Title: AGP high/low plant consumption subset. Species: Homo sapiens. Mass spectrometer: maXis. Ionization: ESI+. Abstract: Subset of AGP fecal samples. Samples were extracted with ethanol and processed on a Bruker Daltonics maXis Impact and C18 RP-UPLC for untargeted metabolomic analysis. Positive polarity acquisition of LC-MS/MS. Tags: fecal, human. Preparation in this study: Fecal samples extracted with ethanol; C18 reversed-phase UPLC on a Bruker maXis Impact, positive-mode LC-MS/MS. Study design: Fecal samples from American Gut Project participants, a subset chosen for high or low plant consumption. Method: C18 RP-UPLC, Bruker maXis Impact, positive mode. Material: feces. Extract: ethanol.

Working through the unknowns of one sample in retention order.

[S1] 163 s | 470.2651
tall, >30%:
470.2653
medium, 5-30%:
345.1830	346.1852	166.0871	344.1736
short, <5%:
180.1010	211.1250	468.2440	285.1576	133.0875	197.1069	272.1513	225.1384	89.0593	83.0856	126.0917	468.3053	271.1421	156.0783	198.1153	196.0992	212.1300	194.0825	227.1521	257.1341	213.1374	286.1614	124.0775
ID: By mass alone: 166.0871 C9H12NO2+, 126.0917 C7H12NO+, 83.0856 C6H11+. No confident formula. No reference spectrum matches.

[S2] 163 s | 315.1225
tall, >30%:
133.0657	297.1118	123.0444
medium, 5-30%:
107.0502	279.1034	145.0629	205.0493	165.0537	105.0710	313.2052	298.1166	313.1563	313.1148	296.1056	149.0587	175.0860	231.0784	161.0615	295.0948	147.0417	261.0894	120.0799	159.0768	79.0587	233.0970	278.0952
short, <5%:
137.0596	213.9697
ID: C18H19O5+; most likely C18H18O5 as [M+H]+. No structure assigned. A better scan would help confirm this.
Annotated peaks: m/z 105.0710 C8H9+; m/z 107.0502 C7H7O+; m/z 123.0444 C7H7O2+ (loss of C11H12O3); m/z 133.0657 C9H9O+ (loss of C9H10O4); m/z 137.0596 C8H9O2+ (loss of C10H10O3); m/z 233.0970 C17H13O+ (loss of CH6O4); m/z 279.1034 C18H15O3+ (loss of 2 H2O)
Candidates for C18H18O5 [M+H]+, with the chance of each: 0.15 5-Hydroxyenterolactone, O=C1OCC(Cc2cccc(O)c2)C1Cc1cc(O)cc(O)c1; 0.13 6-Hydroxyenterolactone, O=C1OCC(Cc2cccc(O)c2)C1Cc1cc(O)ccc1O; 0.11 4-Hydroxyenterolactone, O=C1OCC(Cc2cccc(O)c2)C1Cc1ccc(O)c(O)c1; 0.07 2-Hydroxyenterolactone, O=C1OCC(Cc2cccc(O)c2)C1Cc1cccc(O)c1O; 0.05 7-Hydroxyenterolactone, O=C1OCC(Cc2cccc(O)c2)C1C(O)c1cccc(O)c1; 0.49 not listed

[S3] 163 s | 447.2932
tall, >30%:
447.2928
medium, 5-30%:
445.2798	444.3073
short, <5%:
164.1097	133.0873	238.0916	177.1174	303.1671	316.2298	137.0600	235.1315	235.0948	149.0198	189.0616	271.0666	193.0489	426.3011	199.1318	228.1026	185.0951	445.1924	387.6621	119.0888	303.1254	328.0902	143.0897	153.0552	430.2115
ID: By mass alone: 153.0552 C8H9O3+. No confident formula. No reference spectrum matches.

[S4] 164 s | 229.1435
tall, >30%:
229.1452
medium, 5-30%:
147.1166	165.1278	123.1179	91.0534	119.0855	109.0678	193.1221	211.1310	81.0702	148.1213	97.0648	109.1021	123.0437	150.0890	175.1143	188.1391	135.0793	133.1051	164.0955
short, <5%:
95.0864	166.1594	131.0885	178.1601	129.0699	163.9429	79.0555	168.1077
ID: Neutral losses: 2 H2O to 193.1221, CH2O2 + H2O to 165.1278. By mass alone: 166.1594 C11H20N+, 165.1278 C11H17O+, 109.1021 C8H13+, 97.0648 C6H9O+, 95.0864 C7H11+, 81.0702 C6H9+. No confident formula. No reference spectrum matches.

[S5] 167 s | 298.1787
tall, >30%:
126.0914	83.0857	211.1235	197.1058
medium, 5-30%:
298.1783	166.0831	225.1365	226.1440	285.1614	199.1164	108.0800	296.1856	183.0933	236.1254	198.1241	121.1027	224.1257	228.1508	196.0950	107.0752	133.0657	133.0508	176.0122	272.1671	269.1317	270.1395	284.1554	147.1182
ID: By mass alone: 126.0914 C7H12NO+, 83.0857 C6H11+. No confident formula. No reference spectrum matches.

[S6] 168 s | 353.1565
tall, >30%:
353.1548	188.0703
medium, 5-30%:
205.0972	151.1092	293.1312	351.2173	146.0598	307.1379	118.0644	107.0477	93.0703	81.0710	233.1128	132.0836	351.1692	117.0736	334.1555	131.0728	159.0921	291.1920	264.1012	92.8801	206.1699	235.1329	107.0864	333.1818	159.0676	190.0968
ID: By mass alone: 159.0676 C8H7N4+, 107.0864 C8H11+, 93.0703 C7H9+. No confident formula. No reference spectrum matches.

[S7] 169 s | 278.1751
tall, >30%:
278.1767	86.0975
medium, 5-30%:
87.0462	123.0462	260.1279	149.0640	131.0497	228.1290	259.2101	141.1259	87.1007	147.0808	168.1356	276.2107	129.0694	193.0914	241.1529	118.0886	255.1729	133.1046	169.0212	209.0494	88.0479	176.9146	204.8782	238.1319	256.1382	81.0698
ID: The ion is C16H24NO3+.

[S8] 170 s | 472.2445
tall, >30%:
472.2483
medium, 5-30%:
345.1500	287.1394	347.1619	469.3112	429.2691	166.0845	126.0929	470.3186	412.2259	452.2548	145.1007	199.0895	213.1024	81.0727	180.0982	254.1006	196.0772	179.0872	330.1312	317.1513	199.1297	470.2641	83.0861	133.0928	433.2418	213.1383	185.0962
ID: By mass alone: 83.0861 C6H11+. No confident formula. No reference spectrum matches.

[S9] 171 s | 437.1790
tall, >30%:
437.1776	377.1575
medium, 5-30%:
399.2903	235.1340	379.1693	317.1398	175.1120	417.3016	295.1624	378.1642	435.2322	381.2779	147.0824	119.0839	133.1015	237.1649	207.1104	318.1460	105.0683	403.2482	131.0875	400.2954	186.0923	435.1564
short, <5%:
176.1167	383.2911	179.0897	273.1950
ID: Best ion formula, uncertain: C20H30NaO9+.
Annotated peaks: m/z 133.1015 C10H13+; m/z 175.1120 C12H15O+; m/z 235.1340 C14H19O3+; m/z 237.1649 C18H21+; m/z 317.1398 C18H21O5+ (loss of C2H9NaO4); m/z 377.1575 C18H26NaO7+ (loss of C2H4O2); m/z 437.1776 C20H30NaO9+ (precursor)

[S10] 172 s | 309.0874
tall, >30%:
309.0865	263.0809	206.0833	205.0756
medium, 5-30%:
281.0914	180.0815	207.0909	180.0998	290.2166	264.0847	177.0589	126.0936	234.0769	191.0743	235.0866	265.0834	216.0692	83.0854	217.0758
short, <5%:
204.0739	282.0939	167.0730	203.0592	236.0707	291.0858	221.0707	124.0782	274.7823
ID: Best ion formula, uncertain: C17H13N2O4+. This spectrum alone may not be enough to confirm it.

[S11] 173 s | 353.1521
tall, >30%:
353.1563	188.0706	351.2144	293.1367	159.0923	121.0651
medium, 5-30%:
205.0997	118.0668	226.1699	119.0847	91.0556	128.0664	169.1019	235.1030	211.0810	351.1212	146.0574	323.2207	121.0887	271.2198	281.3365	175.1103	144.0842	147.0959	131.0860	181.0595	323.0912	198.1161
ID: By mass alone: 169.1019 C13H13+, 159.0923 C10H11N2+, 131.0860 C10H11+, 121.0651 C8H9O+. No confident formula. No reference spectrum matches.

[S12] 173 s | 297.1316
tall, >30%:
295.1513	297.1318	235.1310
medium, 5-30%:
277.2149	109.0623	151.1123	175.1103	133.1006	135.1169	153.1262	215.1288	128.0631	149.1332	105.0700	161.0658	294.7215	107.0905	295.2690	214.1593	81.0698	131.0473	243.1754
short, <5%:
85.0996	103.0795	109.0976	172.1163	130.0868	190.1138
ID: The ion is C13H22NaO6+. A better scan would help confirm this.

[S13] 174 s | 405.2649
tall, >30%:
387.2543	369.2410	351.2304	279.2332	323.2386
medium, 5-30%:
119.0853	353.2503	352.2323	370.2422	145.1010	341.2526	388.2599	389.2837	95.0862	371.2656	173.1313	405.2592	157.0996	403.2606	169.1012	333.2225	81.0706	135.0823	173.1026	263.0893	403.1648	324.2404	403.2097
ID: The ion is C24H37O5+.

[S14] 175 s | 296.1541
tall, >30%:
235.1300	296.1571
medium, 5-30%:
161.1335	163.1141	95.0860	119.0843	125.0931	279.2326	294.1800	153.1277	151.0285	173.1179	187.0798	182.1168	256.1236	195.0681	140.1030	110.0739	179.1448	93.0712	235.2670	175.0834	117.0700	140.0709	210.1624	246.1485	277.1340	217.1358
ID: By mass alone: 173.1179 C9H17O3+, 161.1335 C12H17+, 153.1277 C10H17O+, 117.0700 C9H9+, 95.0860 C7H11+. No confident formula. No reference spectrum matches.

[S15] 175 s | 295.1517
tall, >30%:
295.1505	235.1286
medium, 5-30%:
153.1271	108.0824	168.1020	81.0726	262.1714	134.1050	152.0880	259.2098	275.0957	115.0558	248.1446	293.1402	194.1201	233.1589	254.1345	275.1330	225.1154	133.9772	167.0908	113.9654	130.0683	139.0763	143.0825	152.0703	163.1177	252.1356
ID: By mass alone: 143.0825 C6H11N2O2+, 139.0763 C8H11O2+. No confident formula. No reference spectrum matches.

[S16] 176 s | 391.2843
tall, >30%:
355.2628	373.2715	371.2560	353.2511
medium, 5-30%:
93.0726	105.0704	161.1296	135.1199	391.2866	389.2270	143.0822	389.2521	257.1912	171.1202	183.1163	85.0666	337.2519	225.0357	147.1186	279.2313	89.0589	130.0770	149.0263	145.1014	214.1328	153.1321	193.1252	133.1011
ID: The ion is C24H39O4+.

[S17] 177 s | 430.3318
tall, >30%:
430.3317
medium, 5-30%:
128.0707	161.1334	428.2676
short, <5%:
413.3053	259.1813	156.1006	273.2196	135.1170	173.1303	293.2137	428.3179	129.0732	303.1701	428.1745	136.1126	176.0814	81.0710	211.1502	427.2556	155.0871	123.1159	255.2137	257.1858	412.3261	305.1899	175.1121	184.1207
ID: The ion is C27H44NO3+.

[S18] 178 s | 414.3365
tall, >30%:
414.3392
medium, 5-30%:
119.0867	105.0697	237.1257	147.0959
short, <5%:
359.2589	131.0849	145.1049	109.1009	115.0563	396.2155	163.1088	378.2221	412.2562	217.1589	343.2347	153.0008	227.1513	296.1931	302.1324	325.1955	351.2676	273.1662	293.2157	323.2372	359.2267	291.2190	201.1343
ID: Best ion formula, uncertain: C27H44NO2+.

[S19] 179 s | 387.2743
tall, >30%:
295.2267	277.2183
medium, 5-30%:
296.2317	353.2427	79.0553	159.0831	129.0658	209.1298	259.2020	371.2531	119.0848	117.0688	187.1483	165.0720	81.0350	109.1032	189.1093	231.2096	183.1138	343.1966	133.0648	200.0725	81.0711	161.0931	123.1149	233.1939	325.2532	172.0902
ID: Best ion formula, uncertain: C21H39O6+.
